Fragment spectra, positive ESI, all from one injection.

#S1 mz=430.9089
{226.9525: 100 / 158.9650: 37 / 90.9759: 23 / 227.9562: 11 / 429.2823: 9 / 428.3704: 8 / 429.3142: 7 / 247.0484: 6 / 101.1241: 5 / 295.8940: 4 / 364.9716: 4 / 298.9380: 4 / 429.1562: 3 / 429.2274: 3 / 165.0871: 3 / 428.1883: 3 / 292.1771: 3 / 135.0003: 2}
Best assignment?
Reads as inorganic or metal-containing ion. RT = 10.4 min

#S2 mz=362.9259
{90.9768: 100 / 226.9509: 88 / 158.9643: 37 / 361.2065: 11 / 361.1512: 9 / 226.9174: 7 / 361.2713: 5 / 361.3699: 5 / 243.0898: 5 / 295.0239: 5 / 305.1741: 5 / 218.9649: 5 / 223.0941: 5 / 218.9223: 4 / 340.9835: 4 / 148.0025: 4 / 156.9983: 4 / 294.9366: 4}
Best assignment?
Reads as inorganic or metal-containing ion. RT = 10.2 min

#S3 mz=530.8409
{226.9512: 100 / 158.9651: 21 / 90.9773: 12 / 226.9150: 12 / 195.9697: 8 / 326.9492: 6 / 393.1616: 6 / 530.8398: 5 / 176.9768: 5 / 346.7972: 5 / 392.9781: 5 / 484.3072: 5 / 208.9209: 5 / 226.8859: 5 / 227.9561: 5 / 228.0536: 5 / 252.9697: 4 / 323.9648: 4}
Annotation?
Reads as inorganic or metal-containing ion. RT = 10.3 min

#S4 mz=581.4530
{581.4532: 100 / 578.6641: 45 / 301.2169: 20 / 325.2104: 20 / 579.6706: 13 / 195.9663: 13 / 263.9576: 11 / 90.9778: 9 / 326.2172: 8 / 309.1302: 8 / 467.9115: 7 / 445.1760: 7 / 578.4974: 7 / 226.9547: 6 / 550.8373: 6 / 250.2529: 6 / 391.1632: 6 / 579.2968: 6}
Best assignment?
Best ion formula, uncertain: C36H62NaO4+. This scan alone may not settle the call. RT = 10.2 min

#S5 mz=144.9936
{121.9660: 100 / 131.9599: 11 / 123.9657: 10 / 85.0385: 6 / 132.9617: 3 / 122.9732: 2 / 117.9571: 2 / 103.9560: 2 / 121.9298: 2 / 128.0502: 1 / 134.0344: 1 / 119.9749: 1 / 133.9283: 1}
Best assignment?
Reads as inorganic or metal-containing ion. RT = 10.1 min

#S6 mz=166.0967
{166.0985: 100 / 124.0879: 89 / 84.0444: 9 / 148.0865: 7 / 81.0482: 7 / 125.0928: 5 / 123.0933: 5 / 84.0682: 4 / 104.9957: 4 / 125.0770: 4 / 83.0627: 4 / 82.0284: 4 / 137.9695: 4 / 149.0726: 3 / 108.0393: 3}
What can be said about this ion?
Best ion formula, uncertain: C8H12N3O+. This scan alone may not settle the call. RT = 10.1 min

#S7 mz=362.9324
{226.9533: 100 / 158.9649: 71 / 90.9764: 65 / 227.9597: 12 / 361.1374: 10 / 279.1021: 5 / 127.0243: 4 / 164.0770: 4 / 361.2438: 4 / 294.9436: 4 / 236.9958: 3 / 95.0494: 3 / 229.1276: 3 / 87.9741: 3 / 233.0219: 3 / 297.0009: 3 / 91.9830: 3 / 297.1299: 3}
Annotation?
Reads as inorganic or metal-containing ion. RT = 10.3 min

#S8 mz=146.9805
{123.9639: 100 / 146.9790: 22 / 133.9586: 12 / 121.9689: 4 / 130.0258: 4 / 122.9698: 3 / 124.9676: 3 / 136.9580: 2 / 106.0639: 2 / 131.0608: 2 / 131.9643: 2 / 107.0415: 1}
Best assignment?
Reads as inorganic or metal-containing ion. RT = 10.3 min

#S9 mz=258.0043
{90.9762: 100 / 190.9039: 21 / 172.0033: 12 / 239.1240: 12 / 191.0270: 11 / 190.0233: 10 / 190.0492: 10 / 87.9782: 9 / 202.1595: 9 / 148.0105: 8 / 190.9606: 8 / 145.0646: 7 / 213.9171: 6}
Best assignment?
Reads as inorganic or metal-containing ion. This scan alone may not settle the call. RT = 10.2 min

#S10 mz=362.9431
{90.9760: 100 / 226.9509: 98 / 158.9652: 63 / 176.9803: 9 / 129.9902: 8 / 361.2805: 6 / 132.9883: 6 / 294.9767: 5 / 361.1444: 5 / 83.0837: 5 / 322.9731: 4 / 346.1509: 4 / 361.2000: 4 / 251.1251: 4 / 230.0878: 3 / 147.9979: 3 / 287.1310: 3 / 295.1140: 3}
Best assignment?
Reads as inorganic or metal-containing ion. RT = 10.3 min

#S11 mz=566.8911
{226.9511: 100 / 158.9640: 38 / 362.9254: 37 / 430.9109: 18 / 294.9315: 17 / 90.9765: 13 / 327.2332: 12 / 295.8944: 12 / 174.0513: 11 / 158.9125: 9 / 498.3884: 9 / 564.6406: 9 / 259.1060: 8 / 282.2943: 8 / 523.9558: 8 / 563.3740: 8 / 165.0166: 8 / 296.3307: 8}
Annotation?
Reads as inorganic or metal-containing ion. This scan alone may not settle the call. RT = 10.3 min

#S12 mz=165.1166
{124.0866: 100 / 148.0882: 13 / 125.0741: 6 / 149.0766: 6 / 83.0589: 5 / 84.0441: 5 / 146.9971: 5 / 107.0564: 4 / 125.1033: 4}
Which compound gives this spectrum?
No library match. Formula: undetermined. RT = 10.1 min

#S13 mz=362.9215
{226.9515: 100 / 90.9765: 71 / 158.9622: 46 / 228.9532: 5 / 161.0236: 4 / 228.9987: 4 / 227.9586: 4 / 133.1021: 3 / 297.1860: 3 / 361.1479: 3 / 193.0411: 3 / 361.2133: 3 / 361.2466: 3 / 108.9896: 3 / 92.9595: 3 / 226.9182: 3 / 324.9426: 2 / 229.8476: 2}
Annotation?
Reads as inorganic or metal-containing ion. RT = 10.3 min

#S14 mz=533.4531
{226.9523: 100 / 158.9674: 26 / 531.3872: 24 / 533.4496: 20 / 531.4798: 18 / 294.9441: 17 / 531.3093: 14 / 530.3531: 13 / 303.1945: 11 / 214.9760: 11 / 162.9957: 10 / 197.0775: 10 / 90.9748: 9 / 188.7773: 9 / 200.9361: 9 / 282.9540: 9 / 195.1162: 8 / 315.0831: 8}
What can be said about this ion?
Ion formula C32H62NaO4+; adduct and structure open. This ion alone may not settle the call. Some main peaks are unassigned, so the spectrum may be mixed. RT = 10.0 min

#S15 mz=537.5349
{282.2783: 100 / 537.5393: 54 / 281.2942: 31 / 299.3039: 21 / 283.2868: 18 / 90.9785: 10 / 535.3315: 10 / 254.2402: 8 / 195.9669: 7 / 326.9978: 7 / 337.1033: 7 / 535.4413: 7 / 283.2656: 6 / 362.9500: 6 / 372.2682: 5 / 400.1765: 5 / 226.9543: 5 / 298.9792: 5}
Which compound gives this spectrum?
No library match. Ranked ion formulas (unconfirmed): C34H69N2O2+ (score 0.14, explains 31%). RT = 10.3 min

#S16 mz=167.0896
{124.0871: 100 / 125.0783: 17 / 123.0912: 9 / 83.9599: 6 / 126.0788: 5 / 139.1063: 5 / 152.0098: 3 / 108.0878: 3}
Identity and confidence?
Best ion formula, uncertain: C9H12NO2+. What was isolated is the M+1 isotope of that ion. RT = 10.1 min

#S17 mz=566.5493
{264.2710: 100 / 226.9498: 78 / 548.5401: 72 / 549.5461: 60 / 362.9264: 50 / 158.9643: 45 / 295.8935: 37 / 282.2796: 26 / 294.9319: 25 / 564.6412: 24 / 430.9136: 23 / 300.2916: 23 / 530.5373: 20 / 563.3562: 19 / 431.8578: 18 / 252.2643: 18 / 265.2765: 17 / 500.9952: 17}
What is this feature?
Ion formula C36H72NO3+; adduct and structure open. Some main peaks are unassigned, so the spectrum may be mixed. RT = 10.4 min

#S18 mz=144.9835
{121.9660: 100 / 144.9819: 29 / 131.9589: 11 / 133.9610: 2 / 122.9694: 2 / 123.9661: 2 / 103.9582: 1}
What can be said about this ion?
Reads as inorganic or metal-containing ion. RT = 10.1 min

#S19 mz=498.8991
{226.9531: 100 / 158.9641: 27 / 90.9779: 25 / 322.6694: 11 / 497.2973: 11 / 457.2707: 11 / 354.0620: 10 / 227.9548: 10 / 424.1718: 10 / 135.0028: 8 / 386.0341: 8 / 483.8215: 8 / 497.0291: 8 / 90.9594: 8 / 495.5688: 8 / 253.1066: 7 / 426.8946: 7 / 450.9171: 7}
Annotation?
Reads as inorganic or metal-containing ion. This scan alone may not settle the call. RT = 10.1 min

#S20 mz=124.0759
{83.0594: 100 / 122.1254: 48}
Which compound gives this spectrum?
Best ion formula, uncertain: C7H10NO+. This scan alone may not settle the call. RT = 10.1 min

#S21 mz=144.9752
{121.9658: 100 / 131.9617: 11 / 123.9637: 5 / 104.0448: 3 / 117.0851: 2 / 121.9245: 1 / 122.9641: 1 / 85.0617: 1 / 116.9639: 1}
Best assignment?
Reads as inorganic or metal-containing ion. This scan alone may not settle the call. RT = 10.0 min

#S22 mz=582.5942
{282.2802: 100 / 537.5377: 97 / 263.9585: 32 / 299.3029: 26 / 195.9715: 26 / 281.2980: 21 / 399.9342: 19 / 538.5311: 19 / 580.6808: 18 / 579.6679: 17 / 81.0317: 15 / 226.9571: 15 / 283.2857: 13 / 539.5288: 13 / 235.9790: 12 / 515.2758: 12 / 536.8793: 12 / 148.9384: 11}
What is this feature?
Reads as inorganic or metal-containing ion. RT = 10.4 min

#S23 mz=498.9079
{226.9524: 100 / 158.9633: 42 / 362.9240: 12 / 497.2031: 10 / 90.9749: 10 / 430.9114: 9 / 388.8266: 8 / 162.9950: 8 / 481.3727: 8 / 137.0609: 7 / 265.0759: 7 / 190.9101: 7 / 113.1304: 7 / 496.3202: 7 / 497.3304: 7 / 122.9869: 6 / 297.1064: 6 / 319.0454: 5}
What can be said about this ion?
Reads as inorganic or metal-containing ion. This scan alone may not settle the call. RT = 10.0 min

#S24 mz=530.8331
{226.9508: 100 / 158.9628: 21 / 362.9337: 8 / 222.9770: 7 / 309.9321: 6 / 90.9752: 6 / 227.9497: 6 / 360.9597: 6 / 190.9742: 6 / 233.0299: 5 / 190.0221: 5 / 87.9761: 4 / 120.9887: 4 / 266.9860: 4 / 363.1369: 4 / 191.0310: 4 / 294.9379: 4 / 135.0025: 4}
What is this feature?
Reads as inorganic or metal-containing ion. RT = 10.0 min

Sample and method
Species: Homo sapiens
Instrument: impact
Preparation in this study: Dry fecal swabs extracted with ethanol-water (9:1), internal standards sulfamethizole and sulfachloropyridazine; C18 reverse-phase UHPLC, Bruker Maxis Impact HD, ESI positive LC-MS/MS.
Extract: ethanol-water (9:1)
Time: day 2
Method: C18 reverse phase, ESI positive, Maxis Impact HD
Clinical group: healthy
Material: feces
Study: Malawi Legume Study
